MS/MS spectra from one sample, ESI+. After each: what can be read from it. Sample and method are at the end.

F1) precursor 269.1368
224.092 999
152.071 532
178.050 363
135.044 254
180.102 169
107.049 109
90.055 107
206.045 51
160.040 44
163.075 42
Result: Low-mass fragments fit 107.049 C7H7O+, 90.055 C3H8NO2+. RT 135 s.

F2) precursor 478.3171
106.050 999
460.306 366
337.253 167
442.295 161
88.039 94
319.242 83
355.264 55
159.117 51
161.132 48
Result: [M+H]+ of C27H43NO6; a weak lead is 7-oxoserinolithocholic acid, CC(CCC(=O)NC(CO)C(=O)O)C1CCC2C3C(=O)CC4CC(O)CCC4(C)C3CCC12C or something close to it. Class: Steroids and steroid derivatives. (p = 0.52). RT 184 s.
Structure candidates for C27H43NO6 [M+H]+, most likely first: 7-oxoserinolithocholic acid, CC(CCC(=O)NC(CO)C(=O)O)C1CCC2C3C(=O)CC4CC(O)CCC4(C)C3CCC12C: 0.42; none of these: 0.58
Peak assignments: m/z 88.039 C3H6NO2+; m/z 106.050 C3H8NO3+; m/z 159.117 C12H15+; m/z 161.132 C12H17+; m/z 319.242 C24H31+; m/z 337.253 C24H33O+; m/z 355.264 C24H35O2+; m/z 442.295 C27H40NO4+ (2 H2O lost); m/z 460.306 C27H42NO5+ (H2O lost)

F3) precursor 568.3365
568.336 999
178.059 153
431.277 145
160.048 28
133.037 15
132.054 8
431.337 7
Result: Likely His-CA, CC(CCC(=O)NC(Cc1cnc[nH]1)C(=O)O)C1CCC2C3C(O)CC4CC(O)CCC4(C)C3CC(O)C12C or a close isomer (C30H47N3O6, [M+Na]+). (p = 0.74). RT 156 s.
Structure candidates for C30H47N3O6 [M+Na]+, most likely first: His-CA, CC(CCC(=O)NC(Cc1cnc[nH]1)C(=O)O)C1CCC2C3C(O)CC4CC(O)CCC4(C)C3CC(O)C12C: 0.09; CC(CCC(=O)NC(Cc1c[nH]cn1)C(=O)O)C1C(O)CC2C3C(O)CC4CC(O)CCC4(C)C3CCC21C (in silico): 0.03; none of these: 0.88
Peak assignments: m/z 132.054 C5H7N3Na+; m/z 133.037 C5H6N2NaO+; m/z 160.048 C6H7N3NaO+; m/z 178.059 C6H9N3NaO2+; m/z 431.277 C24H40NaO5+; m/z 568.336 precursor

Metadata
MS platform: Q Exactive
Preparation in this study: Bile acids coupled to amino acids using ethyl chloroformate and triethylamine with NaHCO3 or NaOH; mixtures analysed by positive mode LC-MS/MS on a Q Exactive.
Run details: method: Q Exactive, positive mode LC-MS/MS; material: synthetic conjugated bile acid mixture (bile acids CA, CDCA, DCA, HDCA, UDCA, aMCA, bMCA, gMCA with amino acids); run type: standard
Study: Synthetic Conjugated Bile Acid Mixtures qexactive
MassIVE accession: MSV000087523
